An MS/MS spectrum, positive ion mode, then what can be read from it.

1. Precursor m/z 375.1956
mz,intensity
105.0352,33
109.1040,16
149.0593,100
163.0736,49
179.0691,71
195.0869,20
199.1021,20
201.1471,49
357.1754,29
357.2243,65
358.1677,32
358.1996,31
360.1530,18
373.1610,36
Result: Neutral losses: NH3 to 358.1677. No confident formula. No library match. RT = 5.3 min

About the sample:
Organism: Homo sapiens
Mass spectrometer: maXis
Run details: material: skin swab; treatment: decomposition of donor body outdoors; clinical group: deceased; extract: 80% methanol; method: reverse phase C18, positive ESI, maXis II
Dataset: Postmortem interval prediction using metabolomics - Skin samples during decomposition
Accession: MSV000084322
